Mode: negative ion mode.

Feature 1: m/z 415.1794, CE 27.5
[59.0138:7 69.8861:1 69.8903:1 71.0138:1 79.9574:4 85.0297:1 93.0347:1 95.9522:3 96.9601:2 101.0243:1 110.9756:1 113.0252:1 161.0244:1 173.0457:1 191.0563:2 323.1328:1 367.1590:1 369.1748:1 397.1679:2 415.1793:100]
Ion formula probably C20H31O7S-. (p = 0.78).
Assigned peaks: 59.0138 C2H3O2- | 71.0138 C3H3O2- | 85.0297 C4H5O2- | 93.0347 C6H5O- | 96.9601 HO4S- | 101.0243 C4H5O3- | 110.9756 CH3O4S- | 113.0252 C5H5O3- | 161.0244 C9H5O3- | 173.0457 C7H9O5- | 191.0563 C7H11O6- | 323.1328 C17H23O4S- (C3H8O3 lost) | 367.1590 C19H27O5S- (CH4O2 lost) | 369.1748 C19H29O5S- (CH2O2 lost) | 415.1793 C20H31O7S- precursor

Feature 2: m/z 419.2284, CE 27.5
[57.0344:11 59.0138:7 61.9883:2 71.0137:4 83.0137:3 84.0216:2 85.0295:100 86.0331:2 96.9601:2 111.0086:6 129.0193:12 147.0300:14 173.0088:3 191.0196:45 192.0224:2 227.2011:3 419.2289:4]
Ion formula probably C20H35O9-. (p = 0.82).
Assigned peaks: 57.0344 C3H5O- | 59.0138 C2H3O2- | 85.0295 C4H5O2- | 111.0086 C5H3O3- | 129.0193 C5H5O4- | 147.0300 C5H7O5- | 191.0196 C6H7O7- | 419.2289 C20H35O9- precursor

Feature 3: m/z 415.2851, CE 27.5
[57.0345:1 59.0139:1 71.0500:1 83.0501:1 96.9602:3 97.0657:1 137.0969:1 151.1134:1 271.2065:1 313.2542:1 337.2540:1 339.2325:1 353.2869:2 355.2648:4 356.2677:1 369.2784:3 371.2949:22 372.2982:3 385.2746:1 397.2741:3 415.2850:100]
Ion formula C26H39O4-; adduct and structure open.

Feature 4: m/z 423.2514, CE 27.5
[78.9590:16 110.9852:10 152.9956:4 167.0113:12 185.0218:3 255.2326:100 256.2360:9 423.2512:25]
Tentatively CCCCCCCCCCCCCCCC(=O)OCC(O)COP(=O)(O)OC or a related isomer (C20H41O7P, [M-H]-). (p = 0.56).
Assigned peaks: 78.9590 O3P- | 110.9852 CH4O4P- | 152.9956 C3H6O5P- | 167.0113 C4H8O5P- | 255.2326 C16H31O2- | 423.2512 C20H40O7P- precursor
Structure candidates for C20H41O7P [M-H]-, most likely first: CCCCCCCCCCCCCCCC(=O)OCC(O)COP(=O)(O)OC (56%) | CCCCCCCCCCCCCCCC(=O)OC(CO)COP(=O)(O)OC (in silico) (4%) | (2-methoxy-3-phosphonooxypropyl) hexadecanoate, CCCCCCCCCCCCCCCC(=O)OCC(COP(=O)(O)O)OC (4%) | not listed (36%)

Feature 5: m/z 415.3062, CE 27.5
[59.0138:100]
Likely formula C23H44O6 ([M-H]-, ion C23H43O6-). (p = 0.76).
Assigned peaks: 59.0138 C2H3O2-

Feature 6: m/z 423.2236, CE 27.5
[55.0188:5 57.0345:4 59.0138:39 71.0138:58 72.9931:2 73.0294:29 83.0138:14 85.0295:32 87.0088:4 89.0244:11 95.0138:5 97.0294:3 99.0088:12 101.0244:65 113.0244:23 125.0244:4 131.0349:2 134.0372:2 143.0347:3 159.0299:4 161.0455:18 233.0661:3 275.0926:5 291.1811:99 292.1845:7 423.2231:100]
Tentatively CCCCCCCCOC1OC(COC2OCC(O)C(O)C2O)C(O)C(O)C1O or a related isomer (C19H36O10, [M-H]-). Likely class: Fatty Acyls. (p = 0.70).
Assigned peaks: 55.0188 C3H3O- | 59.0138 C2H3O2- | 71.0138 C3H3O2- | 73.0294 C3H5O2- | 83.0138 C4H3O2- | 85.0295 C4H5O2- | 89.0244 C3H5O3- | 95.0138 C5H3O2- | 99.0088 C4H3O3- | 101.0244 C4H5O3- | 113.0244 C5H5O3- | 159.0299 C6H7O5- | 161.0455 C6H9O5- | 291.1811 C14H27O6- | 423.2231 C19H35O10- precursor

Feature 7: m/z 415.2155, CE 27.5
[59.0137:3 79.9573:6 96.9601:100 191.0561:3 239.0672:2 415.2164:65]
Ion formula probably C21H35O6S-. (p = 0.54).
Assigned peaks: 96.9601 HO4S- | 415.2164 C21H35O6S- precursor
Structure candidates for C21H36O6S [M-H]-, most likely first: CC(OS(=O)(=O)O)C1CCC2C3CC(O)C4CC(O)CCC4(C)C3CCC12C (8%) | CC(O)(OS(=O)(=O)O)C1CCC2C3CCC4CC(O)CCC4(C)C3CCC21C (7%) | CC12CCC(OS(=O)(=O)O)CC1CCC1C2CCC2(C)C(C(O)CO)CCC12 (6%) | CC(OS(=O)(=O)O)C1(O)CCC2C3CCC4CC(O)CCC4(C)C3CCC21C (6%) | CC(O)C1CCC2C3CCC4CC(O)(OS(=O)(=O)O)CCC4(C)C3CCC12C (5%) | not listed (68%)

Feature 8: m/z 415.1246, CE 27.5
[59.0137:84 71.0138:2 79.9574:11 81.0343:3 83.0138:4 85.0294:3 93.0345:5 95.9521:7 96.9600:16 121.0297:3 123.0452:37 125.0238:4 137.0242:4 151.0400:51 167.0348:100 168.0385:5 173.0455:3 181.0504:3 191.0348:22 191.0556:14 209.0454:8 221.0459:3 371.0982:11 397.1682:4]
Likely formula C18H24O11 ([M-H]-, ion C18H23O11-). (p = 0.85).
Assigned peaks: 59.0137 C2H3O2- | 93.0345 C6H5O- | 123.0452 C7H7O2- | 125.0238 C6H5O3- | 137.0242 C7H5O3- | 151.0400 C8H7O3- | 167.0348 C8H7O4- | 191.0348 C10H7O4- | 191.0556 C7H11O6- | 209.0454 C10H9O5- | 371.0982 C16H19O10- (C2H4O lost)

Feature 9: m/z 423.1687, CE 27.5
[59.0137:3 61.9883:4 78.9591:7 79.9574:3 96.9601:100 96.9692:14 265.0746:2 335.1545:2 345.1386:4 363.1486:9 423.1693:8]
Candidate ion formulas, none certain: C18H31O9S- (54% of fragment height).

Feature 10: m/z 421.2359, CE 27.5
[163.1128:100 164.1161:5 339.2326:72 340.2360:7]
Low-mass fragments fit 163.1128 C11H15O-.

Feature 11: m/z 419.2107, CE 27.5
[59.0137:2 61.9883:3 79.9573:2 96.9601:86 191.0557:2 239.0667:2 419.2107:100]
Ion formula probably C20H35O7S-. (p = 0.51).
Assigned peaks: 96.9601 HO4S- | 419.2107 C20H35O7S- precursor

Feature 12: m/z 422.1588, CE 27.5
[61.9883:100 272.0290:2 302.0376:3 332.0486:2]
Candidate ion formulas, none certain: C18H29ClNO8- (69% of fragment height).

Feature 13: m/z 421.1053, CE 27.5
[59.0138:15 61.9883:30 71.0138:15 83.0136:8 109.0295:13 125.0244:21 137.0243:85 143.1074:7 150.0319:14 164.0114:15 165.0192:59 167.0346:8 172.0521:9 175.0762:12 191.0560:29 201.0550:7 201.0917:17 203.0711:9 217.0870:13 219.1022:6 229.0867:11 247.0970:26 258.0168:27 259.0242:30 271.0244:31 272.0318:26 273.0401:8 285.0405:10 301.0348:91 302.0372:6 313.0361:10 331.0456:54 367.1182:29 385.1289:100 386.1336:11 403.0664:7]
Losses from the precursor: HCl to 385.1289. Low-mass fragments fit 165.0192 C8H5O4-, 137.0243 C7H5O3-, 125.0244 C6H5O3-, 109.0295 C6H5O2-, 83.0136 C4H3O2-, 71.0138 C3H3O2-, 59.0138 C2H3O2-.

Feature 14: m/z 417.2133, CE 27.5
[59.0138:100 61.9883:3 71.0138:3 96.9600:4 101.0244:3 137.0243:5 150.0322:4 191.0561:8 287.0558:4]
Candidate ion formulas, none certain: C20H33O9- (76% of fragment height). If C20H33O9-: peaks explained: 191.0561 C7H11O6-, 137.0243 C7H5O3-, 59.0138 C2H3O2-.

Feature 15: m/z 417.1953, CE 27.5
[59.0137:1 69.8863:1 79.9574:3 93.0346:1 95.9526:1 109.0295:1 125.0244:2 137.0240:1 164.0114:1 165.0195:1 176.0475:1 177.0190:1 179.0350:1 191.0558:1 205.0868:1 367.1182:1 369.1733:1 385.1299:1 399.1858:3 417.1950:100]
Candidate ion formulas, none certain: C20H33O7S- (62% of fragment height). Losses from the precursor: H2O to 399.1858. Low-mass fragments fit 125.0244 C6H5O3-, 109.0295 C6H5O2-, 93.0346 C6H5O-, 59.0137 C2H3O2-.

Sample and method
Study organism: Coffea arabica
Mass spectrometer: Q Exactive
Project: Reference metabolome of Coffea arabica, several tissues, redundant spectra removed
